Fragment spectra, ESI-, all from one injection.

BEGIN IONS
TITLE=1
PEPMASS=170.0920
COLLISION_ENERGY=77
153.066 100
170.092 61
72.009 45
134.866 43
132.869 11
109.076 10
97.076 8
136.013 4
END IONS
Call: Mass differences fit NH3 to 153.066. tR 4.3 min.

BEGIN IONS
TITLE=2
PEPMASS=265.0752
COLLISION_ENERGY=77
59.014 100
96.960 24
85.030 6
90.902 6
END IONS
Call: Likely formula C10H18O6S ([M-H]-, ion C10H17O6S-). A better scan would help confirm this. (p = 0.79). tR 4.4 min.
Assigned peaks: m/z 59.014 C2H3O2-; m/z 85.030 C4H5O2-; m/z 96.960 HO4S-

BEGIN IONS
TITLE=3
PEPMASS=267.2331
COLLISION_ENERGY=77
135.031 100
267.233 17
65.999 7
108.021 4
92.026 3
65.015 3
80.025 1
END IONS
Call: Best ion formula, uncertain: C17H31O2-. Some main peaks are unassigned, so the spectrum may be mixed. The spectrum may be mixed. tR 4.4 min.

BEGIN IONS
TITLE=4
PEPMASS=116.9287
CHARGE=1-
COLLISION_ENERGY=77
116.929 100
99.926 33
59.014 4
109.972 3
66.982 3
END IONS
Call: Reads as inorganic or metal-containing ion. (p = 0.65). tR 4.4 min.

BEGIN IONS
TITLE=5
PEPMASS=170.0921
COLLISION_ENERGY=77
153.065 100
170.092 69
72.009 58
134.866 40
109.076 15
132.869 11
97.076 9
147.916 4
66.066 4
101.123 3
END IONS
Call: Mass differences fit NH3 to 153.065. tR 4.4 min.

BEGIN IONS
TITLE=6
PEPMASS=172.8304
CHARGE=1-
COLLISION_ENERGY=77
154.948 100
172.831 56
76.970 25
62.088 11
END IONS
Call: Reads as inorganic or metal-containing ion. A better scan would help confirm this. (p = 0.78) The spectrum may be mixed. tR 4.4 min.

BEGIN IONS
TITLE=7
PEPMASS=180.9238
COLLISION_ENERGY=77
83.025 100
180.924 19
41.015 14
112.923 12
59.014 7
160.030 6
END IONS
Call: No confident match or formula. tR 4.4 min.

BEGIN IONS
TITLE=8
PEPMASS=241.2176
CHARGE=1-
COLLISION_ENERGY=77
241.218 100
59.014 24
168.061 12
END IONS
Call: Likely formula C15H30O2 ([M-H]-, ion C15H29O2-). A better scan would help confirm this. (p = 0.71). tR 4.4 min.
Possible structures for C15H30O2 [M-H]- (probability): Tridecyl acetate, CCCCCCCCCCCCCOC(C)=O (0.12); tridecan-5-yl acetate, CCCCCCCCC(CCCC)OC(C)=O (0.04); 11-methyldodecyl acetate, CC(=O)OCCCCCCCCCCC(C)C (0.03); 7-methyldodecyl acetate, CCCCCC(C)CCCCCCOC(C)=O (0.03); other (0.78)
Assigned peaks: m/z 59.014 C2H3O2-; m/z 241.218 C15H29O2- precursor

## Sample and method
Species: Escherichia coli
Mass spectrometer: Thermo Orbitrap Exploris 240
Preparation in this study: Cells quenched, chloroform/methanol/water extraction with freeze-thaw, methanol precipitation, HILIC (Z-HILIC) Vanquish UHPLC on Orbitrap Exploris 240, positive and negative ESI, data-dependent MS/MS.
Sample: time: 4 h; strain: clinical isolate; dose: 4x MIC; material: bacterial cell pellet
Title: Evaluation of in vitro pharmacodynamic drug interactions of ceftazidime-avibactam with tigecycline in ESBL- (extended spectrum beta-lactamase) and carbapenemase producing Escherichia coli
